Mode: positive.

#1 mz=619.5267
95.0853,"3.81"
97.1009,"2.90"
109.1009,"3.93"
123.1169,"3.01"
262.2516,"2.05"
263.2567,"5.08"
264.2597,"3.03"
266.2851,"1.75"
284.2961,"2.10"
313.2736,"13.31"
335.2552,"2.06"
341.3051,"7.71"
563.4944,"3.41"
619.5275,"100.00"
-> Ion formula probably C37H72NaO5+. Eluted at 3821 s.
Peak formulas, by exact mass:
m/z 95.0853 C7H11+
m/z 97.1009 C7H13+
m/z 109.1009 C8H13+
m/z 123.1169 C9H15+
m/z 313.2736 C19H37O3+
m/z 335.2552 C19H36NaO3+
m/z 341.3051 C21H41O3+
m/z 619.5275 precursor

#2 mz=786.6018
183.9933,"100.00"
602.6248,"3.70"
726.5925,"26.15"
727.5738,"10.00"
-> Ion formula probably C44H85NO8P+. Eluted at 3785 s.

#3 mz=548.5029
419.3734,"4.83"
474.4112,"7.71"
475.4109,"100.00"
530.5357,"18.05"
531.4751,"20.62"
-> Ion formula probably C35H66NO3+. A better scan would help confirm this. Eluted at 3771 s.

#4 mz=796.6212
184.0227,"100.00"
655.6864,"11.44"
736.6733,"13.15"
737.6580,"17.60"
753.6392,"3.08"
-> Ion formula probably C46H87NO7P+. A better scan would help confirm this. Eluted at 3760 s.

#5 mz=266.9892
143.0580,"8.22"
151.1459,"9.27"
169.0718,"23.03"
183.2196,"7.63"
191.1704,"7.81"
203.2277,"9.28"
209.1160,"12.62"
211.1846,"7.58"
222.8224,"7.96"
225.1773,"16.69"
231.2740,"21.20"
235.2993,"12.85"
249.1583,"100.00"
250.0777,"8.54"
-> Likely inorganic or metal-containing ion. A better scan would help confirm this. Estimated probability 0.78. Eluted at 3798 s.

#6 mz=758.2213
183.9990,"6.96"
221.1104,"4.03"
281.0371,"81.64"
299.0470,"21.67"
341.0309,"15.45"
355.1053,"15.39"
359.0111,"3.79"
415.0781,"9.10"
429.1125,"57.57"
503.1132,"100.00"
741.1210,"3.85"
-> Likely siloxane background ion. A better scan would help confirm this. Estimated probability 0.93. Eluted at 3825 s.

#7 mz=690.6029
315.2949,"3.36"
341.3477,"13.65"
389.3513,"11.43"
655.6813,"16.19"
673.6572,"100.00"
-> Likely inorganic or metal-containing ion. Estimated probability 0.80. Eluted at 3824 s.

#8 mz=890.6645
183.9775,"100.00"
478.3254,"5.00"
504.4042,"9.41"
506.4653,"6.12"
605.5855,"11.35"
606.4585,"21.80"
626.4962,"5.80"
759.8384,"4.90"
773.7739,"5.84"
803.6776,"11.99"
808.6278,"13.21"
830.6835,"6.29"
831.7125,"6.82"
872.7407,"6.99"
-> A weak lead: PC 44:5;O, C52H94NO9P, [M+H-H2O]+. Estimated probability 0.58. Eluted at 3800 s.
Peak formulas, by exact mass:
m/z 504.4042 C31H54NO4+
m/z 605.5855 C40H77O3+

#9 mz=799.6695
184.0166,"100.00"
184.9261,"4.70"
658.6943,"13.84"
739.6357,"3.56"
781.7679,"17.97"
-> Likely formula C46H91N2O6P ([M+H]+, ion C46H92N2O6P+). A better scan would help confirm this. Estimated probability 0.78. Eluted at 3750 s.
Peak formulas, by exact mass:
m/z 184.0166 C7H7NO3P+

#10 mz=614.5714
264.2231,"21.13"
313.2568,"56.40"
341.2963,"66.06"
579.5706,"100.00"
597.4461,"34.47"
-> Ion formula C37H76NO5+; adduct and structure open. A better scan would help confirm this. Much of the strong signal is not assigned to this ion. Eluted at 3818 s.

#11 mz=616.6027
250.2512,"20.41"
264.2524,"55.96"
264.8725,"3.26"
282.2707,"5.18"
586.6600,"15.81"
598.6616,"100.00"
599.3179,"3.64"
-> Ion formula C41H78NO2+; adduct and structure open. A better scan would help confirm this. Much of the strong signal is not assigned to this ion. Eluted at 3786 s.

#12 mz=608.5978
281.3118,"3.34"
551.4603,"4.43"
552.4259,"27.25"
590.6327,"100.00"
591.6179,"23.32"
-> Ion formula probably C39H78NO3+. A better scan would help confirm this. Much of the strong signal is not assigned to this ion. Eluted at 3796 s.

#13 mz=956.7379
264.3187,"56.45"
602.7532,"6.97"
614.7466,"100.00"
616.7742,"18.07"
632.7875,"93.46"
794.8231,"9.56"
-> Ion formula C54H102NO12+; adduct and structure open. A better scan would help confirm this. Much of the strong signal is not assigned to this ion. Eluted at 3767 s.

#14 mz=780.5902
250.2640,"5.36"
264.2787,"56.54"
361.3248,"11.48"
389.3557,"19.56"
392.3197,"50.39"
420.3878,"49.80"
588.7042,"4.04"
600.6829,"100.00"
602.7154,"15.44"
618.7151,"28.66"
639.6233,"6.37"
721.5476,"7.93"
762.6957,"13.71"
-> Ion formula probably C45H83NO7P+. Eluted at 3768 s.

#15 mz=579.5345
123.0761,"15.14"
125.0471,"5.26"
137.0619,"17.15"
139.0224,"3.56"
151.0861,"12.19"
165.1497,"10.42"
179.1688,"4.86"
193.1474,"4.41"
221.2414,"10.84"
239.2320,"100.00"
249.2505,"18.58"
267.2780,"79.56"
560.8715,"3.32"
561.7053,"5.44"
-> Ion formula C37H71O4+; adduct and structure open. A better scan would help confirm this. Eluted at 3819 s.

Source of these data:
Sample origin: Homo sapiens
MS platform: LTQ Orbitrap Velos
Run details: material: primary lung fibroblasts; method: lipidomics LC-MS/MS, positive mode, HSS T3, LTQ Orbitrap Velos; time: 24 h; treatment: mock infection (no virus)
Study: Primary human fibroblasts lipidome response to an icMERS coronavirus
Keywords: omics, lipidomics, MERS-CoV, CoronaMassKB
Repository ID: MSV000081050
